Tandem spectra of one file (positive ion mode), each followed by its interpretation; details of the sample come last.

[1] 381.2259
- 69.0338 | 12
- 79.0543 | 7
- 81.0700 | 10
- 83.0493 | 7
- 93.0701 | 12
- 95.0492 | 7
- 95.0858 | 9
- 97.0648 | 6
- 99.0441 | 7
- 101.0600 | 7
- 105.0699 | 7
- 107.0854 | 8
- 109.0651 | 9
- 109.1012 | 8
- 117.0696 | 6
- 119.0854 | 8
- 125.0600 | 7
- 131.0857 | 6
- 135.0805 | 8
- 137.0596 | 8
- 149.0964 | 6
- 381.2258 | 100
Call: Tentative composition C21H33O6+. RT = 174 s

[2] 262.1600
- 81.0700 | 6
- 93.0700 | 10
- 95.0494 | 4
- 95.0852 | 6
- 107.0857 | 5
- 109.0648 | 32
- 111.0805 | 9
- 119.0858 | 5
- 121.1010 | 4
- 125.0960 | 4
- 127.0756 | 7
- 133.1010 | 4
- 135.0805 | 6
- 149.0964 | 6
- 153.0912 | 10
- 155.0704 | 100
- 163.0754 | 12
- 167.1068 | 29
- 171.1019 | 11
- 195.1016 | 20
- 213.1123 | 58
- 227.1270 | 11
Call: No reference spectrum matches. Formula: undetermined. Fragments with one fitting formula: 95.0852 C7H11+, 81.0700 C6H9+. RT = 166 s

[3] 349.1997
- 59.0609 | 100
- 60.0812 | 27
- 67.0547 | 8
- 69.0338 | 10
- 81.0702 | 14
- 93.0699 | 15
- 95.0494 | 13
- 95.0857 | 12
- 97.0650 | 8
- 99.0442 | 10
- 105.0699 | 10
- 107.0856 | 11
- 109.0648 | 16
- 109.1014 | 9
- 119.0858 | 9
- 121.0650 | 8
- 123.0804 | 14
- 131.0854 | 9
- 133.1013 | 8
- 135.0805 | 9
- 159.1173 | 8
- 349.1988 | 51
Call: The ion is C20H29O5+. This scan alone may not settle the call. RT = 160 s

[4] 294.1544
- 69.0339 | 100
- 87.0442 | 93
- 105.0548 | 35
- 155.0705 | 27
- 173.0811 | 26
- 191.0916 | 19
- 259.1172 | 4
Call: Likely 3R-[3R-(3R-Hydroxybutyryloxy)-butyryloxy)buteric acid, CC(O)CC(=O)OC(C)CC(=O)OC(C)CC(=O)O (C12H20O7, [M+NH4]+). RT = 134 s.
Chance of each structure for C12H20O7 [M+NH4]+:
  3R-[3R-(3R-Hydroxybutyryloxy)-butyryloxy)buteric acid, CC(O)CC(=O)OC(C)CC(=O)OC(C)CC(=O)O, p=0.71
  2-[3-(4-hydroxybutanoyloxy)butanoyloxy]butanoic acid, CCC(OC(=O)CC(C)OC(=O)CCCO)C(=O)O, p=0.04
  none of these, p=0.25

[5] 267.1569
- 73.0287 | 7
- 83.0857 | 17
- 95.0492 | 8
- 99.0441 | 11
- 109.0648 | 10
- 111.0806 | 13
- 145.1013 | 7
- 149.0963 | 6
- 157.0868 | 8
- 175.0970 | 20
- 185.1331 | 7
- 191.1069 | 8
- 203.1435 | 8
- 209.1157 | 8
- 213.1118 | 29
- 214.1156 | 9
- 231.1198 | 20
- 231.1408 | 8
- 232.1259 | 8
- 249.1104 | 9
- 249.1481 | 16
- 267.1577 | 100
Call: Ion C13H24NaO4+, likely [M+Na]+ of C13H24O4; structure open. RT = 117 s

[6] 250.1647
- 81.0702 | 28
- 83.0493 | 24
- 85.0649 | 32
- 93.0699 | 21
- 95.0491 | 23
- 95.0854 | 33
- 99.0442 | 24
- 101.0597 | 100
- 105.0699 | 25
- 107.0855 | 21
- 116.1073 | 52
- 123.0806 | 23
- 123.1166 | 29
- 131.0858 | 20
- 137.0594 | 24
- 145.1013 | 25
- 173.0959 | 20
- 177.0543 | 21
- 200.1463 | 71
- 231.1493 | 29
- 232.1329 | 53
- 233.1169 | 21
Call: The ion is C11H24NO5+. This scan alone may not settle the call. RT = 115 s

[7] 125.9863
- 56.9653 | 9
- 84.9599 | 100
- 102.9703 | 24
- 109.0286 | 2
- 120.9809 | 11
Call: Probably not a sample metabolite as such: calcium adduct ion, CaC3H4NO2+. RT = 136 s

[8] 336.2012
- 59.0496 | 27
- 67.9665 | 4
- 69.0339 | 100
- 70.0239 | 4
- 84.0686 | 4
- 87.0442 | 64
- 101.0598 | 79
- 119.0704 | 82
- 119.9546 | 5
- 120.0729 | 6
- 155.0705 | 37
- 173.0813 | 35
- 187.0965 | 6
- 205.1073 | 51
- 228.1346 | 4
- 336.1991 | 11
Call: Ion C15H30NO7+, likely [M+NH4]+ of C15H26O7; structure open. RT = 160 s

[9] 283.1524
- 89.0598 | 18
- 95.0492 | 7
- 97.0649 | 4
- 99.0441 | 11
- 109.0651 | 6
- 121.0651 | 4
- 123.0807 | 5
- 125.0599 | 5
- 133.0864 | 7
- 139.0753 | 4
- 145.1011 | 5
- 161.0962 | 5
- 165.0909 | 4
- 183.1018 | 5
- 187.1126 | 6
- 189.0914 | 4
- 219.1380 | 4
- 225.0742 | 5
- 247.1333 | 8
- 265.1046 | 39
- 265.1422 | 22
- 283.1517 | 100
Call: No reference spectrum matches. Formula: undetermined. Precursor loses H2O to 265.1422, CH2O2 + H2O to 219.1380. Fragments with one fitting formula: 133.0864 C6H13O3+, 109.0651 C7H9O+, 89.0598 C4H9O2+. Commonly read as 133.0864 (polyethylene glycol unit), 89.0598 (polyethylene glycol unit), though other structures fit. RT = 115 s

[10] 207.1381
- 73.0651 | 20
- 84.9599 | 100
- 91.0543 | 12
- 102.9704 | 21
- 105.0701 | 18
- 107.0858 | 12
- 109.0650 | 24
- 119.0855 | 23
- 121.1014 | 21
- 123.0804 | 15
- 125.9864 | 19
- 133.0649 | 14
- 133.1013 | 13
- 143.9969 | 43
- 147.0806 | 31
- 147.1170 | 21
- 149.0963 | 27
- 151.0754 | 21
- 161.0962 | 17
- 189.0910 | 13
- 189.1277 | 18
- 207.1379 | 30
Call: The ion is C13H19O2+. RT = 129 s

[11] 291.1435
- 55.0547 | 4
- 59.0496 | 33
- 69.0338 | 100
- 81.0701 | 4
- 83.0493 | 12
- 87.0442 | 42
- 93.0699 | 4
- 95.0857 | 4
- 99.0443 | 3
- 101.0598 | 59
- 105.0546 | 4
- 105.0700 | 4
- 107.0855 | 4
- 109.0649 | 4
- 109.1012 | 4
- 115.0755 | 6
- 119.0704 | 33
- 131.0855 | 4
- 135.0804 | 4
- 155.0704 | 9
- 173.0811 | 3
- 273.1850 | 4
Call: [M+H]+ of C13H22O7; best candidate, uncertain: COC(=O)CC(C)OC(=O)CC(C)OC(=O)CC(C)O. Likely class: Carboxylic acids and derivatives. RT = 163 s.
Chance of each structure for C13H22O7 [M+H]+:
  COC(=O)CC(C)OC(=O)CC(C)OC(=O)CC(C)O, p=0.51
  3-[3-(4-hydroxybutanoyloxy)pentanoyloxy]butanoic acid, CCC(CC(=O)OC(C)CC(=O)O)OC(=O)CCCO, p=0.04
  none of these, p=0.45

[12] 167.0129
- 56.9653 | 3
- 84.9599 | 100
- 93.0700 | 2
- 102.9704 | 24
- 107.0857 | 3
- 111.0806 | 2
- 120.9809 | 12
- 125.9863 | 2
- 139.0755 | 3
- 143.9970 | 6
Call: Reads as inorganic or metal-containing ion. RT = 129 s

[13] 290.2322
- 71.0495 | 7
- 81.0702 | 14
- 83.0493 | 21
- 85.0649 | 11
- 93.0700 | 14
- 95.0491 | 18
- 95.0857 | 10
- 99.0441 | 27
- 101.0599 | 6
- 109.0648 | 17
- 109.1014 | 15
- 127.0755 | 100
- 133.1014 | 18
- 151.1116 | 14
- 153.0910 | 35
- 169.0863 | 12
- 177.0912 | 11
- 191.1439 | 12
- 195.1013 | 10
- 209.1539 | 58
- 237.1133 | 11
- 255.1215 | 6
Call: Tentative composition C15H32NO4+. RT = 116 s

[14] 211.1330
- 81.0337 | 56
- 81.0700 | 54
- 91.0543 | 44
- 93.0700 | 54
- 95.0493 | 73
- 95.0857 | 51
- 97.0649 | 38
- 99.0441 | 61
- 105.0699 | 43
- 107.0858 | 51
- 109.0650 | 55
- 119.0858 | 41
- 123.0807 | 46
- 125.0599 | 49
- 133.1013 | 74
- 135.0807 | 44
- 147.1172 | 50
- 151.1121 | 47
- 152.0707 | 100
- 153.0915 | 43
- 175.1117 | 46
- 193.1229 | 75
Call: Ion C12H19O3+, likely [M+H]+ of C12H18O3; structure open. RT = 128 s

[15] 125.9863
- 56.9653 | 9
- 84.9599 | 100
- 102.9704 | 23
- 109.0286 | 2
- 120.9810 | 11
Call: Probably not a sample metabolite as such: calcium adduct ion, CaC3H4NO2+. RT = 113 s

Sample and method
Source given for the study: environmental samples
Mass spectrometer: Q Exactive
Study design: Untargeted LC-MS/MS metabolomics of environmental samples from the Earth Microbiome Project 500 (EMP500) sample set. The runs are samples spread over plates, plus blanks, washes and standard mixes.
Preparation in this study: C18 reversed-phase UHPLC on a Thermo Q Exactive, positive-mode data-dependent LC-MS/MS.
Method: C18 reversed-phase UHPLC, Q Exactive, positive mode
Study: EMP 500 Metabolomics
Accession: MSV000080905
